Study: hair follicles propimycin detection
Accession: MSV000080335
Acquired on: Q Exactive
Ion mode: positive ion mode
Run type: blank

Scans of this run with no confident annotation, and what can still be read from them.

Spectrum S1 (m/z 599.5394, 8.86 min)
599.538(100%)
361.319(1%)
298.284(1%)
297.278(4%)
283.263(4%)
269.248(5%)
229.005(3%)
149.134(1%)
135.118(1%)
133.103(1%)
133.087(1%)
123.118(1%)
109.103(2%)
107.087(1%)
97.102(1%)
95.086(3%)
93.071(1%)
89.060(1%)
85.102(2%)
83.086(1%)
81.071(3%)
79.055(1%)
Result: Small ions: 149.134 C11H17+, 135.118 C10H15+, 123.118 C9H15+, 109.103 C8H13+, 107.087 C8H11+, 97.102 C7H13+, 95.086 C7H11+, 93.071 C7H9+, 89.060 C4H9O2+, 85.102 C6H13+, 83.086 C6H11+, 81.071 C6H9+, 79.055 C6H7+. Commonly read as 89.060 (polyethylene glycol unit), though other structures fit.

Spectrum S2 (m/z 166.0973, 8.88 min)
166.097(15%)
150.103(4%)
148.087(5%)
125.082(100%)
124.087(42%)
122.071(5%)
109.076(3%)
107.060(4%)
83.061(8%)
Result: Likely formula C8H11N3O ([M+H]+, ion C8H12N3O+). Confidence 0.87.
Fragment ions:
- 83.061 C4H7N2+ (C4H5NO lost)
- 107.060 C6H7N2+ (C2H5NO lost)
- 122.071 C6H8N3+ (C2H4O lost)
- 124.087 C6H10N3+ (C2H2O lost)
- 148.087 C8H10N3+ (H2O lost)
- 166.097 C8H12N3O+ (precursor)
Chance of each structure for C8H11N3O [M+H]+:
- N-(2,5-dimethylpyrimidin-4-yl)acetamide, CC(=O)Nc1nc(C)ncc1C (in silico) (0.09)
- CC(=O)Nc1cnc(C)nc1C (in silico) (0.04)
- CC(=O)Nc1nc(C)cnc1C (in silico) (0.04)
- other (0.83)

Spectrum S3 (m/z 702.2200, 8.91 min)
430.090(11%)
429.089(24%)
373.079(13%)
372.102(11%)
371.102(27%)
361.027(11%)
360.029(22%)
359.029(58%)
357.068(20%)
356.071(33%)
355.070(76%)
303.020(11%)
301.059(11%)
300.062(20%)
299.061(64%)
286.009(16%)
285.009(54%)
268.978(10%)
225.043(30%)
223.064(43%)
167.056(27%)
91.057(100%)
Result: Likely siloxane background ion. Confidence 0.95.

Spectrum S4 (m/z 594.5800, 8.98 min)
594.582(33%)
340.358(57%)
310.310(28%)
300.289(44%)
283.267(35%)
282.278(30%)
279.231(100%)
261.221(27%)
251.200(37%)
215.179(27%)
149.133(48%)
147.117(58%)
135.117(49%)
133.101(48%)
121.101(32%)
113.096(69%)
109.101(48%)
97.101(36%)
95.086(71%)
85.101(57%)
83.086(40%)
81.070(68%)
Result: Best ion formula, uncertain: C38H76NO3+. A better scan would help confirm this. Confidence 0.69.
Fragment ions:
- 81.070 C6H9+
- 83.086 C6H11+
- 85.101 C6H13+
- 95.086 C7H11+
- 97.101 C7H13+
- 109.101 C8H13+
- 113.096 C7H13O+
- 121.101 C9H13+
- 133.101 C10H13+
- 135.117 C10H15+
- 147.117 C11H15+
- 149.133 C11H17+
- 215.179 C16H23+
- 251.200 C16H27O2+
- 261.221 C18H29O+
- 279.231 C18H31O2+
- 282.278 C18H36NO+
- 300.289 C18H38NO2+
- 310.310 C20H40NO+
- 340.358 C22H46NO+
- 594.582 C38H76NO3+ (precursor)

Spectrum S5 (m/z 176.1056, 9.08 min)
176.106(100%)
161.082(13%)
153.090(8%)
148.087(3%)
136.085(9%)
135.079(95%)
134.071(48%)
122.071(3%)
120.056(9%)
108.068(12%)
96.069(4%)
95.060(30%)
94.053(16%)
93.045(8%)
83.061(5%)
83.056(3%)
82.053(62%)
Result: Best ion formula, uncertain: C9H15NNaO+. This ion alone may not settle the call. Confidence 0.72.

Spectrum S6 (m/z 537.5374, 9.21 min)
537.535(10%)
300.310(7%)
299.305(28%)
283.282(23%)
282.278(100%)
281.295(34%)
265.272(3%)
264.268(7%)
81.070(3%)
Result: Tentatively N-[2-(hexadecanoylamino)ethyl]hexadecanamide, CCCCCCCCCCCCCCCC(=O)NCCNC(=O)CCCCCCCCCCCCCCC or a related isomer (C34H68N2O2, [M+H]+). Class: Fatty Acyls. Confidence 0.66.
Fragment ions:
- 264.268 C18H34N+
- 281.295 C18H37N2+
- 282.278 C18H36NO+
- 299.305 C18H39N2O+
- 537.535 C34H69N2O2+ (precursor)
Chance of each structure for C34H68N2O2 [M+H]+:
- N-[2-(hexadecanoylamino)ethyl]hexadecanamide, CCCCCCCCCCCCCCCC(=O)NCCNC(=O)CCCCCCCCCCCCCCC (0.66)
- other (0.34)

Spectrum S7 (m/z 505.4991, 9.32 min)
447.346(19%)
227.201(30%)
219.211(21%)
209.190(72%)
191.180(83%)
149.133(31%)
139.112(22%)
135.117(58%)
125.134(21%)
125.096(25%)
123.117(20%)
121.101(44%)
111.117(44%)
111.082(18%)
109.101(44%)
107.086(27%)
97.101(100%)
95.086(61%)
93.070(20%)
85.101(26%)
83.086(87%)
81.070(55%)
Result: Likely formula C34H64O2 ([M+H]+, ion C34H65O2+). Confidence 0.80.
Fragment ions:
- 81.070 C6H9+
- 83.086 C6H11+
- 85.101 C6H13+
- 93.070 C7H9+
- 95.086 C7H11+
- 97.101 C7H13+
- 107.086 C8H11+
- 109.101 C8H13+
- 111.082 C7H11O+
- 111.117 C8H15+
- 121.101 C9H13+
- 123.117 C9H15+
- 125.096 C8H13O+
- 125.134 C9H17+
- 135.117 C10H15+
- 139.112 C9H15O+
- 149.133 C11H17+
- 191.180 C14H23+
- 209.190 C14H25O+
- 219.211 C16H27+
- 227.201 C14H27O2+
Chance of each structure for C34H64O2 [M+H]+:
- [(Z)-icos-8-enyl] (Z)-tetradec-6-enoate, CCCCCCCC=CCCCCC(=O)OCCCCCCCC=CCCCCCCCCCCC (0.30)
- other (0.70)

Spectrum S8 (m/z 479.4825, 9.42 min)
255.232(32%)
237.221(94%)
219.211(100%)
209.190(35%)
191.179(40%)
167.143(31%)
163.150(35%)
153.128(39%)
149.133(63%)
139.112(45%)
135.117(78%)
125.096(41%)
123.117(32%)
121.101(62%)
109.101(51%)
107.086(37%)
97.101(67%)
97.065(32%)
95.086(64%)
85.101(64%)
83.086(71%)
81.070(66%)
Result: Likely formula C32H62O2 ([M+H]+, ion C32H63O2+). Confidence 0.80.
Fragment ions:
- 81.070 C6H9+
- 83.086 C6H11+
- 85.101 C6H13+
- 95.086 C7H11+
- 97.065 C6H9O+
- 97.101 C7H13+
- 107.086 C8H11+
- 109.101 C8H13+
- 121.101 C9H13+
- 123.117 C9H15+
- 125.096 C8H13O+
- 135.117 C10H15+
- 139.112 C9H15O+
- 149.133 C11H17+
- 153.128 C10H17O+
- 167.143 C11H19O+
- 191.179 C14H23+
- 209.190 C14H25O+
- 219.211 C16H27+
- 237.221 C16H29O+
- 255.232 C16H31O2+
Chance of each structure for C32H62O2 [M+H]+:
- 1-O-hexadecyl (9Z)-hexadecenoate, CCCCCCC=CCCCCCCCC(=O)OCCCCCCCCCCCCCCCC (0.30)
- 13-methylpentadecyl (Z)-hexadec-9-enoate, CCCCCCC=CCCCCCCCC(=O)OCCCCCCCCCCCCC(C)CC (0.05)
- other (0.65)

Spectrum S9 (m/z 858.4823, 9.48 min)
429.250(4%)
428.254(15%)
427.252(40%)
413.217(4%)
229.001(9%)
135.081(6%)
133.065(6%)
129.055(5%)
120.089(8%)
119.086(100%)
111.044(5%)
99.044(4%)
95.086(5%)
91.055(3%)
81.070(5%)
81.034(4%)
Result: Best ion formula, uncertain: C43H72NO16+. This ion alone may not settle the call. Confidence 0.70.
Fragment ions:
- 81.070 C6H9+
- 95.086 C7H11+
- 111.044 C6H7O2+
- 119.086 C9H11+
- 129.055 C6H9O3+
- 133.065 C9H9O+
- 135.081 C9H11O+
- 413.217 C21H33O8+
- 429.250 C22H37O8+

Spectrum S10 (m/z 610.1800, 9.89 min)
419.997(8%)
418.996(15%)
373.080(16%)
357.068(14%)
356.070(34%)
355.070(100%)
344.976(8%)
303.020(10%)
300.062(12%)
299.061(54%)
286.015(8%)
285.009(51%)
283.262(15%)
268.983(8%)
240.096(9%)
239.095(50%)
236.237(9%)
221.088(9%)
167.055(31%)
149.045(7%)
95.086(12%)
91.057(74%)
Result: Likely siloxane background ion. Confidence 0.95.
